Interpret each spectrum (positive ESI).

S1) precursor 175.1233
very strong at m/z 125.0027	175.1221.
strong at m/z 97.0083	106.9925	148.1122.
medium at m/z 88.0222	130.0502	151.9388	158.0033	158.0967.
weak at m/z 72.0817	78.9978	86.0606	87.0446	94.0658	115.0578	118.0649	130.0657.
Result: Losses from the precursor: NH3 to 158.0967, HCN to 148.1122, C2H7N to 130.0657. Small ions: 158.0967 C11H12N+, 148.1122 C10H14N+, 130.0657 C9H8N+, 94.0658 C6H8N+, 72.0817 C4H10N+. Formula: undetermined. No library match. RT = 272 s

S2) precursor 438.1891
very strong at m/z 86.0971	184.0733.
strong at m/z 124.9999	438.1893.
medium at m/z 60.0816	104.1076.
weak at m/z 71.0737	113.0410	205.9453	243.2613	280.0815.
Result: Small ions: 104.1076 C5H14NO+, 86.0971 C5H12N+, 60.0816 C3H10N+. Commonly read as 104.1076 (choline), though other structures fit. Ranked ion formulas (unconfirmed): C23H29NNaO6+ (86% of fragment height); C20H33KNO7+ (86% of fragment height). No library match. RT = 275 s

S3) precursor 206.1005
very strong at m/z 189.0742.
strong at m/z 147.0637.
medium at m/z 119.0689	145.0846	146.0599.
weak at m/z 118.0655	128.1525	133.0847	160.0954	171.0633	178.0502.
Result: Probably not a sample metabolite as such: magnesium adduct ion, MgC8H17NO2Na+. (p = 0.74). RT = 281 s

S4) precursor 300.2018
very strong at m/z 89.0603 [C4H9O2+]	283.1750.
medium at m/z 67.9987	133.0859 [C6H13O3+]	141.0659	177.1121.
weak at m/z 86.0969	165.8067	169.0603	174.8797	178.2037.
Result: Tentatively Hexaethylene glycol, OCCOCCOCCOCCOCCOCCO (C12H26O7, [M+NH4]+). Another ion of the same compound would help confirm this. (p = 0.53). RT = 282 s

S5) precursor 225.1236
very strong at m/z 134.0966 [C9H12N+]	161.1073 [C10H13N2+].
strong at m/z 84.0814 [C5H10N+]	137.0791.
medium at m/z 136.0756 [C8H10NO+]	179.0899	197.1286 [C10H17N2O2+].
weak at m/z 59.9390	67.0548 [C5H7+]	83.9537	105.0332 [C7H5O+]	120.0520	166.0574	179.1185 [C10H15N2O+]	183.0839.
Result: Ion C11H17N2O3+, likely [M+H]+ of C11H16N2O3; structure open. (p = 0.85). RT = 283 s.
Candidates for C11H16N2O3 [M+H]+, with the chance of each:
  0.52 2-amino-6-(2-formylpyrrol-1-yl)hexanoic acid, NC(CCCCn1cccc1C=O)C(=O)O
  0.48 not listed

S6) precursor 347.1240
very strong at m/z 347.1240 [C17H19N2O6+ (precursor)].
medium at m/z 92.0502 [C6H6N+]	138.0548 [C7H8NO2+]	226.0860	241.0965 [C11H15NO5+•]	287.1014	301.1198 [C16H17N2O4+].
weak at m/z 65.0393 [C5H5+]	67.0551 [C5H7+]	164.0710 [C9H10NO2+]	165.1984	227.0821 [C13H11N2O2+]	286.1063	296.2380.
Result: Ion formula probably C17H19N2O6+. This scan alone may not settle the call. (p = 0.74). RT = 293 s

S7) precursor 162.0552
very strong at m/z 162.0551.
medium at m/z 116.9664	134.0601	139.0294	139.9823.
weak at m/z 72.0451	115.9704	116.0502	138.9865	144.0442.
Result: The ion is C9H8NO2+. This scan alone may not settle the call. RT = 294 s

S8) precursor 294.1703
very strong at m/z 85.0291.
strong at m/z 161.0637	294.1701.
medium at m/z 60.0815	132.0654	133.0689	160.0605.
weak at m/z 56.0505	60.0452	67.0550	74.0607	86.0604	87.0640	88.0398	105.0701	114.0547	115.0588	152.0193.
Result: Small ions: 132.0654 C5H10NO3+, 105.0701 C8H9+, 88.0398 C3H6NO2+, 86.0604 C4H8NO+, 85.0291 C4H5O2+, 67.0550 C5H7+, 60.0815 C3H10N+, 60.0452 C2H6NO+. Commonly read as 85.0291 (the acylcarnitine marker), though other structures fit. Formula: undetermined. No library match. RT = 309 s

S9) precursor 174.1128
very strong at m/z 86.0971 [C5H12N+].
medium at m/z 118.0653	128.1073 [C7H14NO+]	132.0809	132.1020 [C6H14NO2+].
weak at m/z 130.0653	145.0886	146.0599	159.1039.
Result: Tentatively N-acetyl-l-leucine, CC(=O)NC(CC(C)C)C(=O)O or a related isomer (C8H15NO3, [M+H]+). (p = 0.61). RT = 314 s.
Candidates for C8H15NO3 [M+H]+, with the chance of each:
  0.61 N-acetyl-l-leucine, CC(=O)NC(CC(C)C)C(=O)O
  0.06 N-Acetyl-allo-isoleucine, CCC(C)C(NC(C)=O)C(=O)O
  0.06 N-acetyl-d-norleucine, CCCCC(NC(C)=O)C(=O)O
  0.27 not listed

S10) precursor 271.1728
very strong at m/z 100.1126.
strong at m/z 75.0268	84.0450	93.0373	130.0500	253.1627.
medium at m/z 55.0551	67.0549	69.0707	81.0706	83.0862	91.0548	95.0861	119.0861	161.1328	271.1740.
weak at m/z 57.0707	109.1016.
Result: Losses from the precursor: H2O to 253.1627. Small ions: 109.1016 C8H13+, 100.1126 C6H14N+, 95.0861 C7H11+, 83.0862 C6H11+, 81.0706 C6H9+, 69.0707 C5H9+, 67.0549 C5H7+, 57.0707 C4H9+, 55.0551 C4H7+. Formula: undetermined. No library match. RT = 317 s

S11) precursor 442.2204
very strong at m/z 104.1075 [C5H14NO+]	442.2203 [C18H37NO9P+ (precursor)].
strong at m/z 60.0816 [C3H10N+]	86.0972 [C5H12N+]	184.0735 [C5H15NO4P+].
medium at m/z 124.9999 [C2H6O4P+].
weak at m/z 55.0551 [C4H7+]	71.0738	93.1284	152.9402.
Result: Ion C18H37NO9P+, likely [M+H]+ of C18H36NO9P; structure open. (p = 0.90). RT = 320 s

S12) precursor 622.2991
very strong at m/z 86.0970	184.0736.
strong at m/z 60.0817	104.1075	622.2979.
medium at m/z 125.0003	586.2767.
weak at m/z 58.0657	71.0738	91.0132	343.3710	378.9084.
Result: Small ions: 104.1075 C5H14NO+, 86.0970 C5H12N+, 60.0817 C3H10N+. Commonly read as 104.1075 (choline), though other structures fit. Formula: undetermined. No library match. RT = 335 s

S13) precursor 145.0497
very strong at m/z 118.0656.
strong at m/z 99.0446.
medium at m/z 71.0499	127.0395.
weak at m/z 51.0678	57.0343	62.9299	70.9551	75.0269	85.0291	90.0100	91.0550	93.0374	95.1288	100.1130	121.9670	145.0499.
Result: The ion is C6H9O4+. Much of the strong signal is not assigned to this ion. RT = 339 s

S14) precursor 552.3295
very strong at m/z 184.0736 [C5H15NO4P+].
strong at m/z 86.0971 [C5H12N+].
medium at m/z 60.0816 [C3H10N+]	104.1075 [C5H14NO+]	125.0001 [C2H6O4P+]	516.3068	534.3203 [C26H49NO8P+]	552.3256 [C26H51NO9P+ (precursor)].
weak at m/z 56.0502	68.9107	71.0736	145.8555	212.8671	337.3773	365.8398	383.1616	383.9796	394.4671.
Result: Tentatively the lipid PC 18:1;O (C26H50NO9P, [M+H]+). (p = 0.71). RT = 350 s

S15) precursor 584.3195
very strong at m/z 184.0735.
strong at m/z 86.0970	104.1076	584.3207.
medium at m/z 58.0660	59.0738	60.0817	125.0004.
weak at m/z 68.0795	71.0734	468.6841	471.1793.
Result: Small ions: 104.1076 C5H14NO+, 86.0970 C5H12N+, 60.0817 C3H10N+, 58.0660 C3H8N+. Commonly read as 104.1076 (choline), though other structures fit. Ranked ion formulas (unconfirmed): C31H47NNaO8+ (85% of fragment height). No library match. RT = 352 s

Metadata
Sample origin: Mus musculus domesticus
Mass spectrometer: Q Exactive
Material: serum
Dataset: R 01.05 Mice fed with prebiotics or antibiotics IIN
Tags: Mice serum, antibiotics, prebiotics
Accession: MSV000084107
